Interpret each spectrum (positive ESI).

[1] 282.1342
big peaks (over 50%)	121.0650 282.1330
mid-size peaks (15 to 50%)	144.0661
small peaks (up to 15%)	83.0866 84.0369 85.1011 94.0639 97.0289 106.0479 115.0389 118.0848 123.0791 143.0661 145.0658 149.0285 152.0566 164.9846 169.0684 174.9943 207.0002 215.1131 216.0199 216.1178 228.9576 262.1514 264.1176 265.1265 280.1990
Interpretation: Ion C14H20NO5+, likely [M+H]+ of C14H19NO5; structure open. Retention 0.7 min.
Peak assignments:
  83.0866 C6H11+
  85.1011 C6H13+
  97.0289 C5H5O2+
  115.0389 C5H7O3+
  121.0650 C8H9O+
  144.0661 C6H10NO3+
  145.0658 C10H9O+
  282.1330 precursor

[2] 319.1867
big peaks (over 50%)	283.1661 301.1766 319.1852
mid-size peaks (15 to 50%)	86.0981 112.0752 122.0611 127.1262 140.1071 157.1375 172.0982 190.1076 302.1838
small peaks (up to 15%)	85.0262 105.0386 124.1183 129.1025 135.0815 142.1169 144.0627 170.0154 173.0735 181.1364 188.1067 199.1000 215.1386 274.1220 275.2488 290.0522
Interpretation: Neutral losses: H2O to 301.1766, 2 H2O to 283.1661. Formula candidates: C14H27N2O6+ (score 0.91, explains 57%). If right, neutral C14H26N2O6, [M+H]+. Assuming C14H27N2O6+: peaks explained: 301.1766 C14H25N2O5+, 283.1661 C14H23N2O4+, 215.1386 C10H19N2O3+, 190.1076 C8H16NO4+, 188.1067 C12H14NO+, 140.1071 C8H14NO+, 135.0815 C9H11O+, 129.1025 C6H13N2O+, 122.0611 C7H8NO+, 112.0752 C6H10NO+. Retention 1.4 min.

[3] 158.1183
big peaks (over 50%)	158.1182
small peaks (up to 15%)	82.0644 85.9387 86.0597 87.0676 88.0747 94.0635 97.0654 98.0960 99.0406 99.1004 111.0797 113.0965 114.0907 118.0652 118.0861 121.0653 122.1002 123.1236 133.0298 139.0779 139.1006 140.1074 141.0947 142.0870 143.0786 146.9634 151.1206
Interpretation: Ion C8H16NO2+, likely [M+H]+ of C8H15NO2; structure open. Retention 2.6 min.
Peak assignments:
  82.0644 C5H8N+
  86.0597 C4H8NO+
  97.0654 C6H9O+
  98.0960 C6H12N+
  111.0797 C7H11O+
  113.0965 C7H13O+
  114.0907 C6H12NO+
  118.0861 C5H12NO2+
  140.1074 C8H14NO+
  142.0870 C7H12NO2+
  158.1182 precursor

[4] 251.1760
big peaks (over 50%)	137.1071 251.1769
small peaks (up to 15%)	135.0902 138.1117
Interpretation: Tentative composition C14H23N2O2+. Retention 2.8 min.
Peak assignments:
  137.1071 C8H13N2+
  251.1769 precursor

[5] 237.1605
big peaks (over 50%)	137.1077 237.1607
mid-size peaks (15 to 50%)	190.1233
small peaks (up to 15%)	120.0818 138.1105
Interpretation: Tentative composition C13H21N2O2+. Retention 2.7 min.
Peak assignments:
  120.0818 C8H10N+
  137.1077 C8H13N2+
  190.1233 C12H16NO+
  237.1607 precursor

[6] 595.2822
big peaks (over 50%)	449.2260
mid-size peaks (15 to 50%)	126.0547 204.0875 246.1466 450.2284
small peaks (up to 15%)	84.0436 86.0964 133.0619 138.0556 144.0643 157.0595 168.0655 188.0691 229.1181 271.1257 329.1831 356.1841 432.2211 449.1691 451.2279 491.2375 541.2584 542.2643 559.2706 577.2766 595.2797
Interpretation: Small ions: 138.0556 C7H8NO2+, 86.0964 C5H12N+. Retention 1.0 min.

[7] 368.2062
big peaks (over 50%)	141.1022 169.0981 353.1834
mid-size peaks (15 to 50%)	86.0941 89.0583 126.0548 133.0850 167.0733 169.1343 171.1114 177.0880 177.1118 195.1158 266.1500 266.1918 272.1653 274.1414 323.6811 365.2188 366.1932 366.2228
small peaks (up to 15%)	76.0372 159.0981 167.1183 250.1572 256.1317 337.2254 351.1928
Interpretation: Small ions: 169.1343 C9H17N2O+, 167.1183 C9H15N2O+, 141.1022 C7H13N2O+, 126.0548 C6H8NO2+. Retention 2.7 min.

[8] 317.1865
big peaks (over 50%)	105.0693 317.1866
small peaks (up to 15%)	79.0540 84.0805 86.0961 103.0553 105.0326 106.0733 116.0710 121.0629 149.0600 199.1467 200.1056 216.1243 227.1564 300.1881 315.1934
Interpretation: Ion C18H25N2O3+, likely [M+H]+ of C18H24N2O3; structure open. Retention 2.7 min.
Peak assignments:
  79.0540 C6H7+
  86.0961 C5H12N+
  105.0326 C7H5O+
  105.0693 C8H9+
  116.0710 C5H10NO2+
  149.0600 C9H9O2+
  317.1866 precursor

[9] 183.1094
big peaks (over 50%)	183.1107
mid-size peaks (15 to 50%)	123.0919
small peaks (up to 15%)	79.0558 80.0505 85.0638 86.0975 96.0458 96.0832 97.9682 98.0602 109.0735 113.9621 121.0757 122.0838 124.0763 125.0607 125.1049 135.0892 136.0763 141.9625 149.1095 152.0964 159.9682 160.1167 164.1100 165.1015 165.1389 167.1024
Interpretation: No confident match or formula. Retention 2.6 min.

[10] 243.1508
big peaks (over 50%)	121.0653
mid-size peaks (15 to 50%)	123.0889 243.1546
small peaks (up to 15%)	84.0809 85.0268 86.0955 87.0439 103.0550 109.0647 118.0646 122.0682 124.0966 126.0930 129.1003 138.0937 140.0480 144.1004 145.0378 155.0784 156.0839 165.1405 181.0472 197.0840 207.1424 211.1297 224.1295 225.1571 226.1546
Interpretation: Tentative composition C15H19N2O+. The call may need more than this one scan. Retention 2.6 min.
Peak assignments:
  84.0809 C5H10N+
  86.0955 C5H12N+
  103.0550 C8H7+
  109.0647 C7H9O+
  118.0646 C8H8N+
  121.0653 C8H9O+

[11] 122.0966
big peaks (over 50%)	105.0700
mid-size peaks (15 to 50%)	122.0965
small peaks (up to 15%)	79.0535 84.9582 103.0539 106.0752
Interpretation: The ion is C8H12N+. A better scan would help confirm this. Retention 1.4 min.
Peak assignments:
  105.0700 C8H9+
  122.0965 precursor

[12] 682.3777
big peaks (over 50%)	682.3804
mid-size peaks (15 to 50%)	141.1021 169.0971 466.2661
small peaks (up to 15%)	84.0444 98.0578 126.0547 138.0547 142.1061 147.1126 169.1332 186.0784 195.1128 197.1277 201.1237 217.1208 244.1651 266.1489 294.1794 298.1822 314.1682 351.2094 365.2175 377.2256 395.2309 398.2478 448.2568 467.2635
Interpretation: Small ions: 169.0971 C8H13N2O2+, 147.1126 C6H15N2O2+, 141.1021 C7H13N2O+, 138.0547 C7H8NO2+, 126.0547 C6H8NO2+, 84.0444 C4H6NO+. Retention 2.6 min.

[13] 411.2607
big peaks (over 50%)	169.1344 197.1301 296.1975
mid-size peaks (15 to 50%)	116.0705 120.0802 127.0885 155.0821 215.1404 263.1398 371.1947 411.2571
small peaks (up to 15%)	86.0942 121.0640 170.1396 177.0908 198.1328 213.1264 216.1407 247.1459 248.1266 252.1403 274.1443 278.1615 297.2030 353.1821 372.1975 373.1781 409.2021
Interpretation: Small ions: 155.0821 C7H11N2O2+, 116.0705 C5H10NO2+. Retention 2.7 min.

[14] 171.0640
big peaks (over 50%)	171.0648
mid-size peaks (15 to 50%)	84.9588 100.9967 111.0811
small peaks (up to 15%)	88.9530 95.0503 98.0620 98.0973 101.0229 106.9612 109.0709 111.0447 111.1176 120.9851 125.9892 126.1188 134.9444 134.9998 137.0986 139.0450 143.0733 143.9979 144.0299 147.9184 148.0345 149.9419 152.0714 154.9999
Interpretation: Small ions: 111.0811 C7H11O+, 111.0447 C6H7O2+, 101.0229 C4H5O3+. Retention 2.2 min.

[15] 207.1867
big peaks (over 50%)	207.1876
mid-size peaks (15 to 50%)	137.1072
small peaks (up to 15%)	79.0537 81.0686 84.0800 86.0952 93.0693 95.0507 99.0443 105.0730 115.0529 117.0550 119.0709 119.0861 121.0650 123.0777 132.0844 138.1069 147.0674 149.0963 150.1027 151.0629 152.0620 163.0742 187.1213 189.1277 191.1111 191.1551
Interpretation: Small ions: 137.1072 C8H13N2+, 119.0861 C9H11+, 93.0693 C7H9+, 79.0537 C6H7+. Retention 2.8 min.

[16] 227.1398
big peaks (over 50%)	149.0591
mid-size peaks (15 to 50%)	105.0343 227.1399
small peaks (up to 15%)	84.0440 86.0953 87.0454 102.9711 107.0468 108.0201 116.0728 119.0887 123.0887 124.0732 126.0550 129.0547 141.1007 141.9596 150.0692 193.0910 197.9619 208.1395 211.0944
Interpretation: Tentative composition C11H19N2O3+. Retention 2.0 min.
Structure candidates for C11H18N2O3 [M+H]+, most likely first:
  pentobarbital, CCCC(C)C1(CC)C(=O)NC(=O)NC1=O: 0.26
  something else: 0.74
Peak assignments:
  105.0343 C7H5O+
  126.0550 C6H8NO2+
  129.0547 C6H9O3+
  149.0591 C9H9O2+
  227.1399 precursor

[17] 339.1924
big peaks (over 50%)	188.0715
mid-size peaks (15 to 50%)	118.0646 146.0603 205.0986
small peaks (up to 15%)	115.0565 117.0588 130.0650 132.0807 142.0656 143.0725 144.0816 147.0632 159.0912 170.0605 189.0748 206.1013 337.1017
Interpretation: Small ions: 159.0912 C10H11N2+, 132.0807 C9H10N+, 118.0646 C8H8N+. Retention 2.5 min.

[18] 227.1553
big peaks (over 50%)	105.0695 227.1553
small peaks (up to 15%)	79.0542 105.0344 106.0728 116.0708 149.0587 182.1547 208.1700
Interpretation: Tentative composition C15H19N2+. The call may need more than this one scan. Retention 2.8 min.
Structure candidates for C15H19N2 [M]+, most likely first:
  4-(dimethylamino)-1-[(3-methylphenyl)methyl]pyridin-1-ium, Cc1cccc(C[n+]2ccc(N(C)C)cc2)c1: 0.24
  Cc1ccccc1C[n+]1ccc(N(C)C)cc1: 0.21
  something else: 0.55
Peak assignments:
  105.0695 C8H9+
  227.1553 precursor

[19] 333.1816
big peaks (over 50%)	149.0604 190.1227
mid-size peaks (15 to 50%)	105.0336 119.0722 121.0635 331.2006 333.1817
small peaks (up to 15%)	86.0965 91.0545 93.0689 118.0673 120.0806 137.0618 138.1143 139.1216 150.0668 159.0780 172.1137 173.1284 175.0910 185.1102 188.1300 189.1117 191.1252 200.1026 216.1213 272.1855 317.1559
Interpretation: Ion C18H25N2O4+, likely [M+H]+ of C18H24N2O4; structure open. Retention 2.8 min.
Peak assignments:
  86.0965 C5H12N+
  91.0545 C7H7+
  105.0336 C7H5O+
  119.0722 C8H9N+•
  120.0806 C8H10N+
  149.0604 C9H9O2+
  173.1284 C8H17N2O2+
  189.1117 C9H17O4+
  190.1227 C12H16NO+
  333.1817 precursor

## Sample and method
Organism: Homo sapiens
Instrument: maXis
Sample: material: stool; extract: 90% ethanol; cesarean delivery: No; clinical group: rotavirus vaccine responder; treatment: antibiotic use: <1 month
Project: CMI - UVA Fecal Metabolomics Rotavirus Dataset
Tags: CMI, GNPS, Fecal, Metabolomics
MassIVE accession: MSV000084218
